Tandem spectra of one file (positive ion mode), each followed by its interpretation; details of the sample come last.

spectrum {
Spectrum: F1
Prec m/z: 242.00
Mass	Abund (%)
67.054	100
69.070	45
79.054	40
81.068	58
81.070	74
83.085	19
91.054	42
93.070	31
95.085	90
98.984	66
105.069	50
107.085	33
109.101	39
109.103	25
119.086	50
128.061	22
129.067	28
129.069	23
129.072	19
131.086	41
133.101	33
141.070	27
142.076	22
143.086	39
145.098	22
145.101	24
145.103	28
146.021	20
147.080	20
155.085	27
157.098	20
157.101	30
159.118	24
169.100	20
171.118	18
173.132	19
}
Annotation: No confident formula. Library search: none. Elutes at 13.1 min.

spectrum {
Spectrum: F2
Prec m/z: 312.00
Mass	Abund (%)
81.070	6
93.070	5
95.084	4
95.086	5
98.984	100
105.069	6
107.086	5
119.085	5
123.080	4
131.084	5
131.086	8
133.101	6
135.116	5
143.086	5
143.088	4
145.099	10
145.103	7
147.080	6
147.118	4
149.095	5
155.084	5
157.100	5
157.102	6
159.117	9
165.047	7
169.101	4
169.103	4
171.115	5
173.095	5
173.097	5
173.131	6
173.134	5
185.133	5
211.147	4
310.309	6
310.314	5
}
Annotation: By mass alone: 81.070 C6H9+. No confident formula. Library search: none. Elutes at 13.1 min.

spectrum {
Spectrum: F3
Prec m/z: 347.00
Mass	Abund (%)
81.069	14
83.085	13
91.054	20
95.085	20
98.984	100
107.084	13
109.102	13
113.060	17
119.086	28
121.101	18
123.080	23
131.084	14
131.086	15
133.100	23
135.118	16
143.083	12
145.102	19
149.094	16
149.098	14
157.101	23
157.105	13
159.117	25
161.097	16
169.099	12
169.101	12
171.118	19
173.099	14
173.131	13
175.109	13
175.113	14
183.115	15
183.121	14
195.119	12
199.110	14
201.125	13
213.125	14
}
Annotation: By mass alone: 131.086 C10H11+, 121.101 C9H13+, 119.086 C9H11+, 113.060 C6H9O2+, 91.054 C7H7+, 83.085 C6H11+. Commonly read as 91.054 (benzyl or tropylium), though other structures fit. No confident formula. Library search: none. Elutes at 13.1 min.

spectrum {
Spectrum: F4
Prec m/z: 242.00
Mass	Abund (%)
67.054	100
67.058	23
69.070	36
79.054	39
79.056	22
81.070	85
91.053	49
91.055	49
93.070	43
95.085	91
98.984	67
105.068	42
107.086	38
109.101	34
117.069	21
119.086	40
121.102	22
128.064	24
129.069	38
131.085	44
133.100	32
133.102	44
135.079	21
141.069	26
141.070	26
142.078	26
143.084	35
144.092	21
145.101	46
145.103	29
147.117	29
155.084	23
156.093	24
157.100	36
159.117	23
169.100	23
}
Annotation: No confident formula. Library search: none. Elutes at 13.1 min.

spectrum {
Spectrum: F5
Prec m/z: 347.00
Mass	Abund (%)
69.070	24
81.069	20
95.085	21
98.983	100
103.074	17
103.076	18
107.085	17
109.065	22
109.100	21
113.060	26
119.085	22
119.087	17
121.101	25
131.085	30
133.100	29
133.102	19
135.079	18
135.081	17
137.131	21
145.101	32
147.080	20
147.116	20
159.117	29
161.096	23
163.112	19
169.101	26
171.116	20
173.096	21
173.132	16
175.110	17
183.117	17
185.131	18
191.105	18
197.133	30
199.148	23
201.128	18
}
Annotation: By mass alone: 121.101 C9H13+, 113.060 C6H9O2+, 109.065 C7H9O+, 107.085 C8H11+, 69.070 C5H9+. No confident formula. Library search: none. Elutes at 13.1 min.

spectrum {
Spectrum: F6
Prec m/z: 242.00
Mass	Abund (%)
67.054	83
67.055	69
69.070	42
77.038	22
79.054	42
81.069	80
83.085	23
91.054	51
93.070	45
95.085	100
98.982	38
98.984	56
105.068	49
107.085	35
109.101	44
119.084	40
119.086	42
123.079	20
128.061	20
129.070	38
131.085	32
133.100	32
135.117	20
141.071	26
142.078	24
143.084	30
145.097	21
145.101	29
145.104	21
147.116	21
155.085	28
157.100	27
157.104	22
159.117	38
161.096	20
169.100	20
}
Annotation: No confident formula. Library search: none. Elutes at 13.1 min.

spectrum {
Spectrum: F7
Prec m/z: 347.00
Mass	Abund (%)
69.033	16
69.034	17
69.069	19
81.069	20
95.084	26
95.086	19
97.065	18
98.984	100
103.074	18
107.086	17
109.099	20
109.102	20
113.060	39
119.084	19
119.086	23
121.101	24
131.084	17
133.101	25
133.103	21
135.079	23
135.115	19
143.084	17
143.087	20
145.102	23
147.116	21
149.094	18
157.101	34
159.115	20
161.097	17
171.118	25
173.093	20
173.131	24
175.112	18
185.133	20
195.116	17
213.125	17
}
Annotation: By mass alone: 121.101 C9H13+, 119.086 C9H11+, 113.060 C6H9O2+, 97.065 C6H9O+, 95.086 C7H11+. No confident formula. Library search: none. Elutes at 13.1 min.

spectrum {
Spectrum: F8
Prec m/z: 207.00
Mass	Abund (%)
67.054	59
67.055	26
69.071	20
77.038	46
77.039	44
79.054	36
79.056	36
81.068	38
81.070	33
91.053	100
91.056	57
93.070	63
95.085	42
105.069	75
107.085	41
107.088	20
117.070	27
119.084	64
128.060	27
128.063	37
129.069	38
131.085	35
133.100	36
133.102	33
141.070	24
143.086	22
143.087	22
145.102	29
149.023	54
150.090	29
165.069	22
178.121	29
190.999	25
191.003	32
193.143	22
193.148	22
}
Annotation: No confident formula. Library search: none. Elutes at 13.1 min.

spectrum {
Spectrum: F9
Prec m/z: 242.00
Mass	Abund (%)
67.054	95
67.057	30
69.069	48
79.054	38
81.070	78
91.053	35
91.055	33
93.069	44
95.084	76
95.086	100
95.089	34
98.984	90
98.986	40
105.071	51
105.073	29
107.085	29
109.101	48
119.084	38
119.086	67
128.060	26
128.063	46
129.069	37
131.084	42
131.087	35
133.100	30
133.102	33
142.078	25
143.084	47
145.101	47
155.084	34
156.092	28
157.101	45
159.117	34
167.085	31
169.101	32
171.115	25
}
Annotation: No confident formula. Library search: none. Elutes at 13.1 min.

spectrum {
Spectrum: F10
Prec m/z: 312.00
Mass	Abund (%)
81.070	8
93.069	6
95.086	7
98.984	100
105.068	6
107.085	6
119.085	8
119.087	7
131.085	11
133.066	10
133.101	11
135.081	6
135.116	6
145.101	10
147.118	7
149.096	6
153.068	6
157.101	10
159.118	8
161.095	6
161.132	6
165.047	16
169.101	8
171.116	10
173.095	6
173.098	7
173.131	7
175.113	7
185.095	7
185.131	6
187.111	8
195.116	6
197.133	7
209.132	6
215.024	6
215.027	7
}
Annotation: By mass alone: 107.085 C8H11+, 95.086 C7H11+, 81.070 C6H9+. No confident formula. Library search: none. Elutes at 13.1 min.

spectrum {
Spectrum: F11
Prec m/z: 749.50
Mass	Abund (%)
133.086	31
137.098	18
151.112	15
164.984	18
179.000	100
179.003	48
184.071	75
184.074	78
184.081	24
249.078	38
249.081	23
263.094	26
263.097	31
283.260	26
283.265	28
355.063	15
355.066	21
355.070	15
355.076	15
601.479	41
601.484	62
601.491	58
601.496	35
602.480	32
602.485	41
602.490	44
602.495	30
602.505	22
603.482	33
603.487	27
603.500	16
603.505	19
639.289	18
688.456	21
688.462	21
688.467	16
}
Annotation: By mass alone: 151.112 C10H15O+. No confident formula. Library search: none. Elutes at 13.1 min.

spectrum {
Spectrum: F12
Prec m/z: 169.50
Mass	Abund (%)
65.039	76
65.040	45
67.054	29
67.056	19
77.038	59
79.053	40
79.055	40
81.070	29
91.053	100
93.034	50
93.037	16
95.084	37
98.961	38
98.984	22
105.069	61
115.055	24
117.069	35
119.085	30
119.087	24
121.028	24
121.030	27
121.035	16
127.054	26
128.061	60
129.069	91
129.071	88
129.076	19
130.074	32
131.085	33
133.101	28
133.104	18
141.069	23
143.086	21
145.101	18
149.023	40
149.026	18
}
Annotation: No confident formula. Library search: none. Elutes at 13.1 min.

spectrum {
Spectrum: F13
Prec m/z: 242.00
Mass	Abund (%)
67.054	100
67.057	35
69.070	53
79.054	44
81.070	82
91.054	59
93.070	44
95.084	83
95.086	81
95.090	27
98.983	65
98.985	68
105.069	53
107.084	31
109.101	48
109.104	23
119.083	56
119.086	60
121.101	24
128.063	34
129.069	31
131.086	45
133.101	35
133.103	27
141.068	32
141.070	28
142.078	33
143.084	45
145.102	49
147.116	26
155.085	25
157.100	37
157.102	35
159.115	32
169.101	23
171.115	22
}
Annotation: No confident formula. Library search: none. Elutes at 13.1 min.

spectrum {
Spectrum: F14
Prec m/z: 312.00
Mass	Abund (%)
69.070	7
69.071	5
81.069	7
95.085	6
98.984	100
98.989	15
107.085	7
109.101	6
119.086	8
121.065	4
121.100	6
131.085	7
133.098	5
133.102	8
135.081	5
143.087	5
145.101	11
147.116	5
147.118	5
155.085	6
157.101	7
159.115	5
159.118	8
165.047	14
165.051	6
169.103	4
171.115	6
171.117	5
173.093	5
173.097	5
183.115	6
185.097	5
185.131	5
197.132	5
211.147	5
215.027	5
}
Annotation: By mass alone: 109.101 C8H13+, 107.085 C8H11+, 69.070 C5H9+. No confident formula. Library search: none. Elutes at 13.1 min.

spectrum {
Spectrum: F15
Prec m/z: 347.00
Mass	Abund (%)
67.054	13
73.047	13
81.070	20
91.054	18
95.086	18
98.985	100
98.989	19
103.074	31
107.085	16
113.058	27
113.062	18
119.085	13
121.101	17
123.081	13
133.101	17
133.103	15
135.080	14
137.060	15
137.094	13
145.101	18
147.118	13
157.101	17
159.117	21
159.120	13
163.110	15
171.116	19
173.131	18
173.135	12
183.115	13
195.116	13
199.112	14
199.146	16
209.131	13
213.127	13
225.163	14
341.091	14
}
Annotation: By mass alone: 123.081 C8H11O+, 107.085 C8H11+, 95.086 C7H11+, 91.054 C7H7+, 81.070 C6H9+. Commonly read as 91.054 (benzyl or tropylium), though other structures fit. No confident formula. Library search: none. Elutes at 13.2 min.

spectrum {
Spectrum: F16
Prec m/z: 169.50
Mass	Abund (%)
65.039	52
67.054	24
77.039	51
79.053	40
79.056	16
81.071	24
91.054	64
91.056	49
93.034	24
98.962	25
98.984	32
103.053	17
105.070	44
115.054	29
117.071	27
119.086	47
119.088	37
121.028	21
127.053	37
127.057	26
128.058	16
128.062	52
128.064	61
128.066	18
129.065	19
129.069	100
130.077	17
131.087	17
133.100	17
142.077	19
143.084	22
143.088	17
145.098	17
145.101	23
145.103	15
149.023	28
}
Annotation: No confident formula. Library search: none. Elutes at 13.2 min.

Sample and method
Study organism: Water
Study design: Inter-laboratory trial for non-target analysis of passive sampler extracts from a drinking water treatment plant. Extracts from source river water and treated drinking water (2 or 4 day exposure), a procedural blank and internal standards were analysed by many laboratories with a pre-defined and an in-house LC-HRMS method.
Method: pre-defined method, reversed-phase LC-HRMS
Material: drinking water passive sampler extract
Repository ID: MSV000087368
